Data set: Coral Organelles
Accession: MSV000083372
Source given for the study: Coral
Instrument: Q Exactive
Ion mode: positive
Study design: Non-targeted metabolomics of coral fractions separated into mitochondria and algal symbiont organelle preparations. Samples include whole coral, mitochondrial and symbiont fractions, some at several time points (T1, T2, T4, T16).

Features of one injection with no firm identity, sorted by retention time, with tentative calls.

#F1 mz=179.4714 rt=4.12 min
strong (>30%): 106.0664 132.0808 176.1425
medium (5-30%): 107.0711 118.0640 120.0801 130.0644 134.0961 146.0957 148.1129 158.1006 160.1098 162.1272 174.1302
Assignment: Formula: undetermined. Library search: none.

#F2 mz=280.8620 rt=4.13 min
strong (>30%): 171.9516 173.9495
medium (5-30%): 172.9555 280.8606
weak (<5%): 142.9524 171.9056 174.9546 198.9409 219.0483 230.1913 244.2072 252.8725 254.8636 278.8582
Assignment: Reads as inorganic or metal-containing ion. (p = 0.80)

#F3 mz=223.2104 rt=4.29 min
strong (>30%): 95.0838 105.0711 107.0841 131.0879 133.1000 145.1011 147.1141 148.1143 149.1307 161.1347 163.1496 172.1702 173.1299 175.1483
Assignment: Formula: undetermined. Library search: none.

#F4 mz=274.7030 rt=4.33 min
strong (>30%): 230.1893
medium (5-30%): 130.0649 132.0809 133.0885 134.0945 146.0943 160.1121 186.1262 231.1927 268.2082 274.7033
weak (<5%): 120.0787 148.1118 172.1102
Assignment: Formula: undetermined. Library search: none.

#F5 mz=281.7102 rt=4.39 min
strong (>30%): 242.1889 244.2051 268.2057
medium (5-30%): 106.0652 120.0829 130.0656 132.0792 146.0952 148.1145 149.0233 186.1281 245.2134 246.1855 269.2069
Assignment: Formula: undetermined. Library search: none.

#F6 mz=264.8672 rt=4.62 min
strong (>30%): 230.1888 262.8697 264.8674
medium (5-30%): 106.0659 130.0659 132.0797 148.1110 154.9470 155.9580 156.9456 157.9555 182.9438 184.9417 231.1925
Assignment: Formula: undetermined. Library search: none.

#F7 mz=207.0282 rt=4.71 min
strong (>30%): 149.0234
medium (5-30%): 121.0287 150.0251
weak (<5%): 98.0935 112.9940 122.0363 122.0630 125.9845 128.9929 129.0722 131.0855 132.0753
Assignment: Losses from the precursor: C3H2O3 to 121.0287. Candidate ion formulas, none certain: C10H7O5+ (score 0.45, explains 51%). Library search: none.

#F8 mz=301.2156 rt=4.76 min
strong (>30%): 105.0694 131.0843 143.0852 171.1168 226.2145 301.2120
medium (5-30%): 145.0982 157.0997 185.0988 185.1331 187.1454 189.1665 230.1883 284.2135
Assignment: Composition C20H29O2+; not identified further. A better scan would help confirm this. Some main peaks are unassigned, so the spectrum may be mixed.

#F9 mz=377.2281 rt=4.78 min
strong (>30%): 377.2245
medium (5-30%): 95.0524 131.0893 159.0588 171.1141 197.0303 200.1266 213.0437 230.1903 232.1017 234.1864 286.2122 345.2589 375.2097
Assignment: Formula: undetermined. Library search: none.

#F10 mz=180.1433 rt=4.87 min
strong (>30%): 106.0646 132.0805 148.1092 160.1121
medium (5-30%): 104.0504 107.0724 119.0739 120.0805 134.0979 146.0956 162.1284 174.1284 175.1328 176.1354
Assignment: Formula: undetermined. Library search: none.

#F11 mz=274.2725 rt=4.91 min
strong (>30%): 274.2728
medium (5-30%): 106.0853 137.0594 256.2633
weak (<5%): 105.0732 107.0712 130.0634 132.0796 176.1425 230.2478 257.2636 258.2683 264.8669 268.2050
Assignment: Formula: undetermined. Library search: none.

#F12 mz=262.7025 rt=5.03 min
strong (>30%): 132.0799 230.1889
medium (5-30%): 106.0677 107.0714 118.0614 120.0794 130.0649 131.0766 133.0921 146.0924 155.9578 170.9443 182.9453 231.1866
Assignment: Formula: undetermined. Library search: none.

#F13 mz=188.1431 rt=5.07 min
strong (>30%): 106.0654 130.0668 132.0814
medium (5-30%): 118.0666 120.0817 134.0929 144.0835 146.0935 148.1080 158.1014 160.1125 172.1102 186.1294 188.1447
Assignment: Composition C13H18N+; not identified further. A better scan would help confirm this. (p = 0.97).
Peak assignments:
  m/z 106.0654 C7H8N+ (loss of C6H10)
  m/z 120.0817 C8H10N+ (loss of C5H8)
  m/z 132.0814 C9H10N+ (loss of C4H8)
  m/z 160.1125 C11H14N+ (loss of C2H4)
  m/z 188.1447 precursor

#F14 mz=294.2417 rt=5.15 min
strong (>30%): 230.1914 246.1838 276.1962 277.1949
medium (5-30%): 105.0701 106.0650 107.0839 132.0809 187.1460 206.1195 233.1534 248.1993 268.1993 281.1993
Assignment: Best ion formula, uncertain: C16H33NNaO2+. Another ion of the same compound would help confirm this. Some main peaks are unassigned, so the spectrum may be mixed.

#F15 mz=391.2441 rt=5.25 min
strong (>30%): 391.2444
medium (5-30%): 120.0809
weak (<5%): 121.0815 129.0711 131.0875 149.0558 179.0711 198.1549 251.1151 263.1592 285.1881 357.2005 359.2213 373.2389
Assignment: Fragments with one fitting formula: 120.0809 C8H10N+. Formula: undetermined. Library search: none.

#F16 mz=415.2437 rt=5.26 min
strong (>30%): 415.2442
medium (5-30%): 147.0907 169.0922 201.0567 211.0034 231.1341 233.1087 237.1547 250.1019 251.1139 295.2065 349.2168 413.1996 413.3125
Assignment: Formula: undetermined. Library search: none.

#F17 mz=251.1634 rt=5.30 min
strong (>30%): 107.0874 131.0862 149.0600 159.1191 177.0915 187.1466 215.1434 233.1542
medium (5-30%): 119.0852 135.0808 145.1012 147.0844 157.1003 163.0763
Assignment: Best ion formula, uncertain: C15H23O3+. (p = 0.88).
Chance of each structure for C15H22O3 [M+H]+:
  CC1=C2CC3(C)C(C)CCCC3CC2(O)OC1=O, p=14%
  not listed, p=86%
Peak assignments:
  m/z 119.0852 C9H11+ (loss of C6H12O3)
  m/z 131.0862 C10H11+ (loss of C5H12O3)
  m/z 135.0808 C9H11O+ (loss of C6H12O2)
  m/z 145.1012 C11H13+ (loss of C4H10O3)
  m/z 149.0600 C9H9O2+ (loss of C6H14O)
  m/z 163.0763 C10H11O2+ (loss of C5H12O)
  m/z 177.0915 C11H13O2+ (loss of C4H10O)
  m/z 215.1434 C15H19O+ (loss of 2 H2O)
  m/z 233.1542 C15H21O2+ (loss of H2O)

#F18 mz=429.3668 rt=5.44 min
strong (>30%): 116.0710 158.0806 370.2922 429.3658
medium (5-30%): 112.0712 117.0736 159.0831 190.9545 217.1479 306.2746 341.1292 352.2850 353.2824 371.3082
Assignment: Losses from the precursor: C3H9N to 370.2922. Fragments with one fitting formula: 116.0710 C5H10NO2+. Formula: undetermined. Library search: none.

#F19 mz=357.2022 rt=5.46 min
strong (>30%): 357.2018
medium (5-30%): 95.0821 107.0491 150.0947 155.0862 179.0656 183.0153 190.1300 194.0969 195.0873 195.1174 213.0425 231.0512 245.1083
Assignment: Fragments with one fitting formula: 155.0862 C12H11+, 107.0491 C7H7O+. Formula: undetermined. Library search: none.

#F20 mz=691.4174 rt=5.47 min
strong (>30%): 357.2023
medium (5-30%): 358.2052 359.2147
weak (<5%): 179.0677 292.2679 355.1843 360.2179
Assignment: Best ion formula, uncertain: C40H60NaO8+. A better scan would help confirm this.

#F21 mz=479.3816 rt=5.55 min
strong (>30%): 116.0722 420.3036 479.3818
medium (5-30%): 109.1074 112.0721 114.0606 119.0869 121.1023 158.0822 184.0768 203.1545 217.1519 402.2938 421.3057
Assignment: Formula: undetermined. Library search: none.

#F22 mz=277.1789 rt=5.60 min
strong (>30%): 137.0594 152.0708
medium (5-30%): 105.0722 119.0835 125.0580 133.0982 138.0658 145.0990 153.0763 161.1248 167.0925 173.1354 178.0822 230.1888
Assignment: Formula: undetermined. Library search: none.

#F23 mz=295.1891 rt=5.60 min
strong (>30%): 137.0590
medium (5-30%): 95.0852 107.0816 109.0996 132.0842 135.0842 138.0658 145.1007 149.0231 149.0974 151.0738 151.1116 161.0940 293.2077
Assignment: Fragments with one fitting formula: 151.1116 C10H15O+, 145.1007 C11H13+, 138.0658 C6H8N3O+, 107.0816 C3H11N2O2+, 95.0852 C7H11+. Formula: undetermined. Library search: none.

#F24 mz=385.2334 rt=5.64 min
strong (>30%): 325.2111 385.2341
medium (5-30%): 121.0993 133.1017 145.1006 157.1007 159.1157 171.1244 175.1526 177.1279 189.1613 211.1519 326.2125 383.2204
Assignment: Losses from the precursor: C2H4O2 to 325.2111. Fragments with one fitting formula: 171.1244 C7H15N4O+, 157.1007 C12H13+, 133.1017 C10H13+. Formula: undetermined. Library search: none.

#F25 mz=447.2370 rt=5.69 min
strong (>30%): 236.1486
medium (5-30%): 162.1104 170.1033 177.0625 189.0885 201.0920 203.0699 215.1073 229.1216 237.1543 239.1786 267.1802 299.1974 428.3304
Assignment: Fragments with one fitting formula: 170.1033 C6H12N5O+. Formula: undetermined. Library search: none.

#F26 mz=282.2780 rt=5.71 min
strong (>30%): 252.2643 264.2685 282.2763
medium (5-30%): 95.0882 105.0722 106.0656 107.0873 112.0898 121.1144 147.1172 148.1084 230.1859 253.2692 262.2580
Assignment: Losses from the precursor: H2O to 264.2685. Formula: undetermined. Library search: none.

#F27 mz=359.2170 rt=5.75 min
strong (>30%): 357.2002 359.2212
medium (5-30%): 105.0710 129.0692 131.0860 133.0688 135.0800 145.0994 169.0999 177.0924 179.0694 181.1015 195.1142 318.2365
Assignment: Fragments with one fitting formula: 131.0860 C10H11+. Formula: undetermined. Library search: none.

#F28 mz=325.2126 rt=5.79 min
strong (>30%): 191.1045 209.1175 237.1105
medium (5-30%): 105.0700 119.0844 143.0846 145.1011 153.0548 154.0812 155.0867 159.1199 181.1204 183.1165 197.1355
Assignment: Best ion formula, uncertain: C17H29N2O4+.

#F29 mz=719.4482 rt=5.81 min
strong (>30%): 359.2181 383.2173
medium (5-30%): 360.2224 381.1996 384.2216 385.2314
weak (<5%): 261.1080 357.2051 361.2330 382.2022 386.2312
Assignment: Candidate ion formulas, none certain: C39H63N2O10+ (score 0.22, explains 93%). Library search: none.
